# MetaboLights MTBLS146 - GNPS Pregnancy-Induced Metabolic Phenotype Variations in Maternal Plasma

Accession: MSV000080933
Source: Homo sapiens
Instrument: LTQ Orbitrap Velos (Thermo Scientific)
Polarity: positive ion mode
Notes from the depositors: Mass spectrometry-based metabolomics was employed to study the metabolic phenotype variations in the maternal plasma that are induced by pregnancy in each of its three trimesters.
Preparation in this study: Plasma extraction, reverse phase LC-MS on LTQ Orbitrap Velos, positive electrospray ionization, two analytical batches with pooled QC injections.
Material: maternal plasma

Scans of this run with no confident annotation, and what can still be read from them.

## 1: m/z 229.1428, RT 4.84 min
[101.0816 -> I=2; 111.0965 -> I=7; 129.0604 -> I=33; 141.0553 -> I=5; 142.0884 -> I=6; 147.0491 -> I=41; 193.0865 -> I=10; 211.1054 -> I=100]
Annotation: Best ion formula, uncertain: C12H21O4+. This scan alone may not settle the call. Much of the strong signal is not assigned to this ion.

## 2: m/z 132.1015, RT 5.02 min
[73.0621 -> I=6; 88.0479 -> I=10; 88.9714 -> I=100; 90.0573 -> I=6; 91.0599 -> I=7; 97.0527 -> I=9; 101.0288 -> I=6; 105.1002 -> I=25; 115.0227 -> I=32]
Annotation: Best ion formula, uncertain: C6H14NO2+. This scan alone may not settle the call. Much of the strong signal is not assigned to this ion.

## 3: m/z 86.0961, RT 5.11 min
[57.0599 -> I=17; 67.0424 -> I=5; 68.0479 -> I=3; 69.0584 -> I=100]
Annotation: Best ion formula, uncertain: C5H12N+. This scan alone may not settle the call.

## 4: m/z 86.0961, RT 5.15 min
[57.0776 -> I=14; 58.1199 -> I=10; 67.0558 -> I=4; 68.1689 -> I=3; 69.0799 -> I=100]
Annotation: Composition C5H12N+; not identified further. This scan alone may not settle the call. Much of the strong signal is not assigned to this ion.

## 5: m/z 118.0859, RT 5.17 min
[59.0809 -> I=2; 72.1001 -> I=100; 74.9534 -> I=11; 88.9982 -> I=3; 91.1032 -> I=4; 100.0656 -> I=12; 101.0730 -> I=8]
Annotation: Composition C5H12NO2+; not identified further. Much of the strong signal is not assigned to this ion.

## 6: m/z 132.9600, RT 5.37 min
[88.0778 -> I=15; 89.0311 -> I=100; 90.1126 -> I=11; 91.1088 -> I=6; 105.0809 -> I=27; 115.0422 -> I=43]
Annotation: Likely inorganic or metal-containing ion. This scan alone may not settle the call. Confidence 0.78.

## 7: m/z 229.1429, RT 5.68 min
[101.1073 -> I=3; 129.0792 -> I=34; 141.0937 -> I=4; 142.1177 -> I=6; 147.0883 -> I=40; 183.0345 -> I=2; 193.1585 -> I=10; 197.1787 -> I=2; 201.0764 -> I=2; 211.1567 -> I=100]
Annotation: Best ion formula, uncertain: C12H21O4+. This scan alone may not settle the call. Much of the strong signal is not assigned to this ion.

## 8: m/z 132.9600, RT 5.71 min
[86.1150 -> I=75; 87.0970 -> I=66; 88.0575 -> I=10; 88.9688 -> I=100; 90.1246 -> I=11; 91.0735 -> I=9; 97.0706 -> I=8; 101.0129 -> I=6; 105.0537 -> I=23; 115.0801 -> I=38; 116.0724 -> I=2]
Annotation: Likely inorganic or metal-containing ion. This scan alone may not settle the call. Confidence 0.78.

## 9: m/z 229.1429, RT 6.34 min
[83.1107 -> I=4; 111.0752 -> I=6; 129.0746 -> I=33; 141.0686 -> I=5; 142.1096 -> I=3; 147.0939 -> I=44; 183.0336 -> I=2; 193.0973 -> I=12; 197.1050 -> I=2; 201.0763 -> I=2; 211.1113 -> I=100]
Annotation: Composition C12H21O4+; not identified further. This scan alone may not settle the call. Much of the strong signal is not assigned to this ion.

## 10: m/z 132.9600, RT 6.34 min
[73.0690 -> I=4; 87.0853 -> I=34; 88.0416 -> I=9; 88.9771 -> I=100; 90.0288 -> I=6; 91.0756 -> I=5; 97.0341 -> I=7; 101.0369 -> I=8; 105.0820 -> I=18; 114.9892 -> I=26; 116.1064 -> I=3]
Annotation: Likely inorganic or metal-containing ion. This scan alone may not settle the call. Confidence 0.78.

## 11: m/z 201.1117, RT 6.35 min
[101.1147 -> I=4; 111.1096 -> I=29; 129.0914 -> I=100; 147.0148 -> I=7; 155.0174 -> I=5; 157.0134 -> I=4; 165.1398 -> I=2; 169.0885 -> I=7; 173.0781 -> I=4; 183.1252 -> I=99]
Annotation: Best ion formula, uncertain: C10H17O4+. This scan alone may not settle the call. Much of the strong signal is not assigned to this ion.

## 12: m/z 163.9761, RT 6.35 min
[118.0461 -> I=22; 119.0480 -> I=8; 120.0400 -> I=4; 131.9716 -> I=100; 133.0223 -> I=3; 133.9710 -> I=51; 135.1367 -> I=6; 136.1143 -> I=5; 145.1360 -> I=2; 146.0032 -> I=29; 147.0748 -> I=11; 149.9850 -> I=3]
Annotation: Likely inorganic or metal-containing ion. This scan alone may not settle the call. Confidence 0.71.

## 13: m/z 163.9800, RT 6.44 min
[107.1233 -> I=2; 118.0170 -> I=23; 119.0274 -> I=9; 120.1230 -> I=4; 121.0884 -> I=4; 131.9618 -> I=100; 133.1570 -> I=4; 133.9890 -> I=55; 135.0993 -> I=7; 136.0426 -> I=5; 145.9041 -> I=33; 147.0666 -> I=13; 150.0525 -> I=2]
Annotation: Likely inorganic or metal-containing ion. This scan alone may not settle the call. Confidence 0.78.

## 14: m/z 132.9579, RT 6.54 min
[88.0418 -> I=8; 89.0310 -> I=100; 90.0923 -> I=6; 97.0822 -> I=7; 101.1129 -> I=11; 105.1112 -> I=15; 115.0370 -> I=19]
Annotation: Likely inorganic or metal-containing ion. This scan alone may not settle the call. Confidence 0.76.

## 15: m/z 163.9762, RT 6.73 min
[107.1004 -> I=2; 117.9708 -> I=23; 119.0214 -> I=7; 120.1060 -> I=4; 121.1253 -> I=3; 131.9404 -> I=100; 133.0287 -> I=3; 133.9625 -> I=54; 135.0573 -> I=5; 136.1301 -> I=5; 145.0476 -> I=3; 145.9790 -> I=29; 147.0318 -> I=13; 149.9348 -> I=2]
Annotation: Likely inorganic or metal-containing ion. This scan alone may not settle the call. Confidence 0.73.

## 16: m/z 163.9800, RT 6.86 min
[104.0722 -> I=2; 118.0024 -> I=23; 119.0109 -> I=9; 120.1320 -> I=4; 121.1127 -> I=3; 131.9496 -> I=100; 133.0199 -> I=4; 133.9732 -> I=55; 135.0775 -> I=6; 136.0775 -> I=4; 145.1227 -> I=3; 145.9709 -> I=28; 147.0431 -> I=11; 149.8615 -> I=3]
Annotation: Reads as iron adduct ion (FeC6H6NO+). This scan alone may not settle the call. Confidence 0.89.

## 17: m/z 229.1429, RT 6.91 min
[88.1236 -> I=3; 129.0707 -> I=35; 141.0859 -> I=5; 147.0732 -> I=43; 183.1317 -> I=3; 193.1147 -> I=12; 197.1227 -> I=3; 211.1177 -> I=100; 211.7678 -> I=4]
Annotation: Best ion formula, uncertain: C12H21O4+. This scan alone may not settle the call. Much of the strong signal is not assigned to this ion.

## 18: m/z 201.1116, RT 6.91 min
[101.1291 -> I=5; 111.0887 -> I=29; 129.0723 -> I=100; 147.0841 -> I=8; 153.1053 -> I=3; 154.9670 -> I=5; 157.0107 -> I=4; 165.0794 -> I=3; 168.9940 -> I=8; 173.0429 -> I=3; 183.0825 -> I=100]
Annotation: Best ion formula, uncertain: C10H17O4+. This scan alone may not settle the call. Much of the strong signal is not assigned to this ion.

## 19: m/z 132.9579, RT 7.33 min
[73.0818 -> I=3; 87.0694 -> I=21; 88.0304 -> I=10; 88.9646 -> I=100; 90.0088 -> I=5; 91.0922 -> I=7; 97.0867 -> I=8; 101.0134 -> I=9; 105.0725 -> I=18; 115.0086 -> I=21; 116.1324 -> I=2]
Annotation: Likely inorganic or metal-containing ion. This scan alone may not settle the call. Confidence 0.78.
